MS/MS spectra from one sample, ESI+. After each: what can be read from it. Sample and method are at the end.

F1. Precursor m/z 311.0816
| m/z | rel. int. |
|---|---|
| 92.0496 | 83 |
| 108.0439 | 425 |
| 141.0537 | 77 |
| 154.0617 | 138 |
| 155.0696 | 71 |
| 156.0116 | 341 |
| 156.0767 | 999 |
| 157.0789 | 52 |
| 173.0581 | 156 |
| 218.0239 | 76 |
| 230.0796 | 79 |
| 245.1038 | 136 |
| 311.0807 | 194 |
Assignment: [M+H]+ of C12H14N4O4S, probably Sulfadimethoxine, COc1cc(NS(=O)(=O)c2ccc(N)cc2)nc(OC)n1. Likely class: Benzene and substituted derivatives. (p = 0.78). Observed at 284 s.
Peak formulas, by exact mass: m/z 92.0496 C6H6N+ | m/z 108.0439 C6H6NO+ | m/z 141.0537 C7H9O3+ | m/z 154.0617 C6H8N3O2+ | m/z 155.0696 C8H11O3+ | m/z 156.0116 C6H6NO2S+ | m/z 156.0767 C6H10N3O2+ | m/z 218.0239 C6H8N3O4S+ | m/z 245.1038 C12H13N4O2+ | m/z 311.0807 precursor
Structure candidates for C12H14N4O4S [M+H]+, most likely first: 0.78 Sulfadimethoxine, COc1cc(NS(=O)(=O)c2ccc(N)cc2)nc(OC)n1 | 0.09 sulphamoprine, COc1cc(OC)nc(NS(=O)(=O)c2ccc(N)cc2)n1 | 0.05 Sulfadoxine, COc1ncnc(NS(=O)(=O)c2ccc(N)cc2)c1OC | 0.08 something else

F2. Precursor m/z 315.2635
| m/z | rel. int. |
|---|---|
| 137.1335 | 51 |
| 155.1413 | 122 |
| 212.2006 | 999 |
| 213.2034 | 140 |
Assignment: Tentatively 2-[3-(decanoylamino)propyl-dimethylazaniumyl]acetate, CCCCCCCCCC(=O)NCCC[N+](C)(C)CC(=O)[O-] (C17H34N2O3, [M+H]+). (p = 0.54). Observed at 324 s.
Peak formulas, by exact mass: m/z 137.1335 C10H17+ | m/z 155.1413 C10H19O+ | m/z 212.2006 C13H26NO+
Structure candidates for C17H34N2O3 [M+H]+, most likely first: 0.54 2-[3-(decanoylamino)propyl-dimethylazaniumyl]acetate, CCCCCCCCCC(=O)NCCC[N+](C)(C)CC(=O)[O-] | 0.46 something else

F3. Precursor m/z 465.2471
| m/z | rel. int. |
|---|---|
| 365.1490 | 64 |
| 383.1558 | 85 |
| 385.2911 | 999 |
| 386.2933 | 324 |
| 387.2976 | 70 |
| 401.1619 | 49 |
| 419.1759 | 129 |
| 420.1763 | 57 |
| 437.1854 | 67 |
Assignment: Tentatively CCCCCCCCCCCCOCCOCCOCCOCCOS(=O)(=O)O or a related isomer (C20H42O8S, [M+Na]+). (p = 0.66). Observed at 478 s.
Peak formulas, by exact mass: m/z 385.2911 C20H42NaO5+
Structure candidates for C20H42O8S [M+Na]+, most likely first: 0.66 CCCCCCCCCCCCOCCOCCOCCOCCOS(=O)(=O)O | 0.34 something else

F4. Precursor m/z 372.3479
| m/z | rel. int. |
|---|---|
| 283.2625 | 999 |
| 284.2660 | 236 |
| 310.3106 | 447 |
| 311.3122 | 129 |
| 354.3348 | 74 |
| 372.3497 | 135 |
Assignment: Ion C22H46NO3+, likely [M+H]+ of C22H45NO3; structure open. (p = 0.82). Observed at 498 s.
Peak formulas, by exact mass: m/z 283.2625 C18H35O2+ | m/z 310.3106 C20H40NO+ | m/z 354.3348 C22H44NO2+ | m/z 372.3497 precursor
Structure candidates for C22H46NO3 [M]+, most likely first: 0.11 2-hexadecanoyloxyethyl-(2-hydroxyethyl)-dimethylazanium, CCCCCCCCCCCCCCCC(=O)OCC[N+](C)(C)CCO | 0.89 something else

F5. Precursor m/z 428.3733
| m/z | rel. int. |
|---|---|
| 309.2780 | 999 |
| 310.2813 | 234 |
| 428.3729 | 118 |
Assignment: Tentatively CCCCCCCCC=CCCCCCCCC(=O)OCC[N+](C)(CCO)CCO or a related isomer (C25H50NO4, [M]+). (p = 0.59). Observed at 499 s.
Peak formulas, by exact mass: m/z 309.2780 C20H37O2+ | m/z 428.3729 precursor
Structure candidates for C25H50NO4 [M]+, most likely first: 0.59 CCCCCCCCC=CCCCCCCCC(=O)OCC[N+](C)(CCO)CCO | 0.41 something else

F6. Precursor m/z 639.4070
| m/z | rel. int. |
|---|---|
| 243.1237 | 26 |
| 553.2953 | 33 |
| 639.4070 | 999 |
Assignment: [M+Na]+ of C33H60O10; probably Nonoxynol-9, CCCCCCCCCc1ccc(OCCOCCOCCOCCOCCOCCOCCOCCOCCO)cc1 or a near isomer. This scan alone may not settle the call. (p = 0.75). Observed at 504 s.
Peak formulas, by exact mass: m/z 243.1237 C12H19O5+ | m/z 553.2953 C27H46NaO10+ | m/z 639.4070 precursor
Structure candidates for C33H60O10 [M+Na]+, most likely first: 0.36 Nonoxynol-9, CCCCCCCCCc1ccc(OCCOCCOCCOCCOCCOCCOCCOCCOCCO)cc1 | 0.04 CCCCCCCCCc1ccccc1OCCOCCOCCOCCOCCOCCOCCOCCOCCO | 0.60 something else

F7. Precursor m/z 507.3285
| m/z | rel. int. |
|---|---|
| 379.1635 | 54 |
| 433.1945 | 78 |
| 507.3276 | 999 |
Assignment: Tentative composition C29H47O7+. This scan alone may not settle the call. Observed at 511 s.

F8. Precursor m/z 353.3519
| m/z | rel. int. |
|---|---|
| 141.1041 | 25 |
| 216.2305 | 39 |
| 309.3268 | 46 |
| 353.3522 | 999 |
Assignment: Tentative composition C22H45N2O+. (p = 0.72). Observed at 512 s.
Peak formulas, by exact mass: m/z 216.2305 C13H30NO+ | m/z 309.3268 C20H41N2+ | m/z 353.3522 precursor
Structure candidates, most likely first: 0.40 2-(2-heptadecyl-4,5-dihydroimidazol-1-yl)ethanol, CCCCCCCCCCCCCCCCCC1=NCCN1CCO as [M+H]+ | 0.04 CCCCCCCCCCCCCCCC1=NCC[N+]1(CC)CCO as [M]+ | 0.56 something else

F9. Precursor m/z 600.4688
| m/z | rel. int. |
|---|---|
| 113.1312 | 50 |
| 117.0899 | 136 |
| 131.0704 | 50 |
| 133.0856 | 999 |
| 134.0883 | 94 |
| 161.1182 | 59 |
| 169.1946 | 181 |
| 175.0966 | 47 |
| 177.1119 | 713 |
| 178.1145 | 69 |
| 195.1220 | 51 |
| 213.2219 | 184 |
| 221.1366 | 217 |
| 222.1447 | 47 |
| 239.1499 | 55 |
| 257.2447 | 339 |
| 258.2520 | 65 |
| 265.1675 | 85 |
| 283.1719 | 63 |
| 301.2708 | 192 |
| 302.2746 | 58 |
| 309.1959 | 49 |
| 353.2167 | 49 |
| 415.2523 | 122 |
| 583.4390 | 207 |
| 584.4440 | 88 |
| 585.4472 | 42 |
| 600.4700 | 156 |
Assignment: Tentatively Polidocanol, CCCCCCCCCCCCOCCOCCOCCOCCOCCOCCOCCOCCOCCO or a related isomer (C30H62O10, [M+NH4]+). Likely class: Organooxygen compounds. (p = 0.58). Observed at 518 s.
Peak formulas, by exact mass: m/z 113.1312 C8H17+ | m/z 117.0899 C6H13O2+ | m/z 131.0704 C6H11O3+ | m/z 161.1182 C8H17O3+ | m/z 169.1946 C12H25+ | m/z 175.0966 C8H15O4+ | m/z 195.1220 C8H19O5+ | m/z 213.2219 C14H29O+ | m/z 221.1366 C10H21O5+ | m/z 239.1499 C10H23O6+ | m/z 257.2447 C16H33O2+ | m/z 301.2708 C18H37O3+ | m/z 415.2523 C18H39O10+ | m/z 583.4390 C30H63O10+ | m/z 600.4700 precursor
Structure candidates for C30H62O10 [M+NH4]+, most likely first: 0.58 Polidocanol, CCCCCCCCCCCCOCCOCCOCCOCCOCCOCCOCCOCCOCCO | 0.42 something else

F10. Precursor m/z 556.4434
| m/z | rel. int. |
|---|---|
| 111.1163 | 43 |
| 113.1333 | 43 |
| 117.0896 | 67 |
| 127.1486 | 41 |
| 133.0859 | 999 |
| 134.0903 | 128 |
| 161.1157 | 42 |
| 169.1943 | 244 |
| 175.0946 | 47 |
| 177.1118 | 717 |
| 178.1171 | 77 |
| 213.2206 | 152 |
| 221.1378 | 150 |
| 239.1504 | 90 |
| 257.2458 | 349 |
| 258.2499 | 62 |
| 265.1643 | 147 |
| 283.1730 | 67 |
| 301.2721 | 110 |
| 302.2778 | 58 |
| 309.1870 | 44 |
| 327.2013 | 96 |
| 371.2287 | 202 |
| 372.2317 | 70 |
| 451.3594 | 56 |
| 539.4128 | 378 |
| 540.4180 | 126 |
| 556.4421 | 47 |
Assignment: Tentatively Octaethylene glycol monododecyl ether, CCCCCCCCCCCCOCCOCCOCCOCCOCCOCCOCCOCCO or a related isomer (C28H58O9, [M+NH4]+). Likely class: Organooxygen compounds. (p = 0.60). Observed at 519 s.
Peak formulas, by exact mass: m/z 111.1163 C8H15+ | m/z 113.1333 C8H17+ | m/z 117.0896 C6H13O2+ | m/z 127.1486 C9H19+ | m/z 161.1157 C8H17O3+ | m/z 169.1943 C12H25+ | m/z 175.0946 C8H15O4+ | m/z 213.2206 C14H29O+ | m/z 221.1378 C10H21O5+ | m/z 239.1504 C10H23O6+ | m/z 257.2458 C16H33O2+ | m/z 265.1643 C12H25O6+ | m/z 283.1730 C12H27O7+ | m/z 301.2721 C18H37O3+ | m/z 327.2013 C14H31O8+ | m/z 371.2287 C16H35O9+ | m/z 451.3594 C24H51O7+ | m/z 539.4128 C28H59O9+ | m/z 556.4421 precursor
Structure candidates for C28H58O9 [M+NH4]+, most likely first: 0.60 Octaethylene glycol monododecyl ether, CCCCCCCCCCCCOCCOCCOCCOCCOCCOCCOCCOCCO | 0.40 something else

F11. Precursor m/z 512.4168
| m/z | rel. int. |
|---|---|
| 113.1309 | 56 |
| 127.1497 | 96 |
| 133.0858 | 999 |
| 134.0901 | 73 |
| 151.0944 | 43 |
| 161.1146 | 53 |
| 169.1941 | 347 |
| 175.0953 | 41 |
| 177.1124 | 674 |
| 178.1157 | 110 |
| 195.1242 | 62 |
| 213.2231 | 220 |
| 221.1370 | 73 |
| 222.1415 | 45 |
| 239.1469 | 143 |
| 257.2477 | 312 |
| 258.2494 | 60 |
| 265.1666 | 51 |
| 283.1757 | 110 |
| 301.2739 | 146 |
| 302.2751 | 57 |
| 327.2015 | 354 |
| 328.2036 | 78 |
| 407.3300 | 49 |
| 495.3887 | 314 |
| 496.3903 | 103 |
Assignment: Tentatively Dodecylheptaglycol, CCCCCCCCCCCCOCCOCCOCCOCCOCCOCCOCCO or a related isomer (C26H54O8, [M+NH4]+). Likely class: Organooxygen compounds. (p = 0.64). Observed at 521 s.
Peak formulas, by exact mass: m/z 113.1309 C8H17+ | m/z 127.1497 C9H19+ | m/z 169.1941 C12H25+ | m/z 175.0953 C8H15O4+ | m/z 195.1242 C8H19O5+ | m/z 213.2231 C14H29O+ | m/z 221.1370 C10H21O5+ | m/z 239.1469 C10H23O6+ | m/z 257.2477 C16H33O2+ | m/z 283.1757 C12H27O7+ | m/z 327.2015 C14H31O8+ | m/z 495.3887 C26H55O8+
Structure candidates for C26H54O8 [M+NH4]+, most likely first: 0.64 Dodecylheptaglycol, CCCCCCCCCCCCOCCOCCOCCOCCOCCOCCOCCO | 0.36 something else

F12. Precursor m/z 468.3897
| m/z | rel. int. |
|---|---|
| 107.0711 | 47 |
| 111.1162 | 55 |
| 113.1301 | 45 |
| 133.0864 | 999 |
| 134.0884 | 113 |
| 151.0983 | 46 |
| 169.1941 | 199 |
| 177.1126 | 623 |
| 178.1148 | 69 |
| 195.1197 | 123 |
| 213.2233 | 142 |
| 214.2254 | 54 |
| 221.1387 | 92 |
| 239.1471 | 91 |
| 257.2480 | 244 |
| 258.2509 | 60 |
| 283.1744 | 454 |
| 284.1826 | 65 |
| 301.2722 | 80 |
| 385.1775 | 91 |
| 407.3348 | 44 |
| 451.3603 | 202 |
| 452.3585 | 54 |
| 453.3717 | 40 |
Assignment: Tentatively Hexaethylene glycol monododecyl ether, CCCCCCCCCCCCOCCOCCOCCOCCOCCOCCO or a related isomer (C24H50O7, [M+NH4]+). Likely class: Organooxygen compounds. (p = 0.54). Observed at 522 s.
Peak formulas, by exact mass: m/z 107.0711 C4H11O3+ | m/z 111.1162 C8H15+ | m/z 169.1941 C12H25+ | m/z 213.2233 C14H29O+ | m/z 239.1471 C10H23O6+ | m/z 257.2480 C16H33O2+ | m/z 283.1744 C12H27O7+ | m/z 407.3348 C22H47O6+ | m/z 451.3603 C24H51O7+ | m/z 452.3585 C23H50NO7+
Structure candidates for C24H50O7 [M+NH4]+, most likely first: 0.54 Hexaethylene glycol monododecyl ether, CCCCCCCCCCCCOCCOCCOCCOCCOCCOCCO | 0.46 something else

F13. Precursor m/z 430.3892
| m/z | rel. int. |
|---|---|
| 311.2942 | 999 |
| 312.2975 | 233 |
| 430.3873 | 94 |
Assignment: Tentatively bis(2-hydroxyethyl)-methyl-(2-octadecanoyloxyethyl)azanium, CCCCCCCCCCCCCCCCCC(=O)OCC[N+](C)(CCO)CCO or a related isomer (C25H52NO4, [M]+). (p = 0.62). Observed at 535 s.
Peak formulas, by exact mass: m/z 311.2942 C20H39O2+ | m/z 430.3873 precursor
Structure candidates, most likely first: 0.62 bis(2-hydroxyethyl)-methyl-(2-octadecanoyloxyethyl)azanium, CCCCCCCCCCCCCCCCCC(=O)OCC[N+](C)(CCO)CCO as [M]+ | 0.04 2-(2-prop-2-enoxyethoxy)ethyl octadecanoate, C=CCOCCOCCOC(=O)CCCCCCCCCCCCCCCCC as [M+NH4]+ | 0.03 2-[2-[2-(methylamino)ethoxy]ethoxy]ethyl octadecanoate, CCCCCCCCCCCCCCCCCC(=O)OCCOCCOCCNC as [M+H]+ | 0.31 something else

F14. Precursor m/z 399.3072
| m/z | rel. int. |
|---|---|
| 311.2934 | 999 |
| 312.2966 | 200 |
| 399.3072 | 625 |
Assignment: Tentatively 2-[2-[2-(2-tridecan-7-yloxyethoxy)ethoxy]ethoxy]ethanol, CCCCCCC(CCCCCC)OCCOCCOCCOCCO or a related isomer (C21H44O5, [M+Na]+). Likely class: Organooxygen compounds. Another ion of the same compound would help confirm this. (p = 0.52). Observed at 543 s.
Peak formulas, by exact mass: m/z 311.2934 C20H39O2+ | m/z 399.3072 precursor

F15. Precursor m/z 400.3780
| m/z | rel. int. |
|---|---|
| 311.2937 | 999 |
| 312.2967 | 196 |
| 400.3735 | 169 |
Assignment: Tentatively 2-hydroxyethyl-dimethyl-(2-octadecanoyloxyethyl)azanium, CCCCCCCCCCCCCCCCCC(=O)OCC[N+](C)(C)CCO or a related isomer (C24H50NO3, [M]+). (p = 0.59). Observed at 545 s.
Peak formulas, by exact mass: m/z 311.2937 C20H39O2+ | m/z 400.3735 precursor
Structure candidates for C24H50NO3 [M]+, most likely first: 0.59 2-hydroxyethyl-dimethyl-(2-octadecanoyloxyethyl)azanium, CCCCCCCCCCCCCCCCCC(=O)OCC[N+](C)(C)CCO | 0.41 something else

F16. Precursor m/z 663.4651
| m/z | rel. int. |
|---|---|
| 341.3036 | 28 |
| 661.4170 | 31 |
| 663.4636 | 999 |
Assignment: Tentative composition C33H68NaO11+. Another ion of the same compound would help confirm this. Observed at 545 s.

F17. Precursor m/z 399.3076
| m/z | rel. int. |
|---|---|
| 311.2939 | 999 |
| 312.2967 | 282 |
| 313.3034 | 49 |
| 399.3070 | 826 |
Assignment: Tentatively 2-[2-[2-(2-tridecan-7-yloxyethoxy)ethoxy]ethoxy]ethanol, CCCCCCC(CCCCCC)OCCOCCOCCOCCO or a related isomer (C21H44O5, [M+Na]+). Likely class: Organooxygen compounds. Another ion of the same compound would help confirm this. (p = 0.52). Observed at 546 s.
Peak formulas, by exact mass: m/z 311.2939 C20H39O2+ | m/z 399.3070 precursor

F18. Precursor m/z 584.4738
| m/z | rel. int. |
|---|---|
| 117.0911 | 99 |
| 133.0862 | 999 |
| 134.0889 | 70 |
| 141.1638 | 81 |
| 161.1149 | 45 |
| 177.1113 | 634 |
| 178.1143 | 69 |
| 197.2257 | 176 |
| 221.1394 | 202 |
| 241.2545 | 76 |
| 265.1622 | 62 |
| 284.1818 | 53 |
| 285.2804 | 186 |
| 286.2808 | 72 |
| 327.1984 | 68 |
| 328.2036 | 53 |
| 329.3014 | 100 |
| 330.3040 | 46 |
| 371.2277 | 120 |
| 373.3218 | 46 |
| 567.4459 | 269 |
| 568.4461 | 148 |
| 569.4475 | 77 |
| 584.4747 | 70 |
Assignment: Tentatively CCCCCCCCCCCCCCOCCOCCOCCOCCOCCOCCOCCOCCO or a related isomer (C30H62O9, [M+NH4]+). Likely class: Organooxygen compounds. (p = 0.52). Observed at 575 s.
Peak formulas, by exact mass: m/z 117.0911 C6H13O2+ | m/z 141.1638 C10H21+ | m/z 197.2257 C14H29+ | m/z 221.1394 C10H21O5+ | m/z 241.2545 C16H33O+ | m/z 265.1622 C12H25O6+ | m/z 285.2804 C18H37O2+ | m/z 327.1984 C14H31O8+ | m/z 371.2277 C16H35O9+ | m/z 567.4459 C30H63O9+ | m/z 568.4461 C29H62NO9+ | m/z 584.4747 precursor
Structure candidates for C30H62O9 [M+NH4]+, most likely first: 0.52 CCCCCCCCCCCCCCOCCOCCOCCOCCOCCOCCOCCOCCO | 0.48 something else

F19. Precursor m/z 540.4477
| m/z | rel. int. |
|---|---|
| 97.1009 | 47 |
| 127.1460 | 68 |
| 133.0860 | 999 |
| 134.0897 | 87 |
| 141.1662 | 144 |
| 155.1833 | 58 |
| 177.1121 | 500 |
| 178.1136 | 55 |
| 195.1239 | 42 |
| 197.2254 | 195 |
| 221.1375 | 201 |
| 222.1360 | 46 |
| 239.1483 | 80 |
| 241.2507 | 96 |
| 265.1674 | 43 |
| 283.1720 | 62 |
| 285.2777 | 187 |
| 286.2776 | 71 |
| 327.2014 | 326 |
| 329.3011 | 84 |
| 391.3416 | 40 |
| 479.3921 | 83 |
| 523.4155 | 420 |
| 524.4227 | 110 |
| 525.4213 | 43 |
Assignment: Ion C28H62NO8+, likely [M+NH4]+ of C28H58O8; structure open. Likely class: Organooxygen compounds. This scan alone may not settle the call. (p = 0.85). Observed at 577 s.
Peak formulas, by exact mass: m/z 97.1009 C7H13+ | m/z 195.1239 C8H19O5+ | m/z 197.2254 C14H29+ | m/z 222.1360 C9H20NO5+ | m/z 239.1483 C10H23O6+ | m/z 241.2507 C16H33O+ | m/z 285.2777 C18H37O2+ | m/z 327.2014 C14H31O8+ | m/z 391.3416 C22H47O5+ | m/z 479.3921 C26H55O7+ | m/z 523.4155 C28H59O8+
Structure candidates for C28H58O8 [M+NH4]+, most likely first: 0.36 CCCCCCCCCCCCCCOCCOCCOCCOCCOCCOCCOCCO | 0.64 something else

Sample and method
Source given for the study: Homo sapiens
Acquired on: maXis
Health: asthma
Material: child mattress dust
Dataset: Mattress Dust
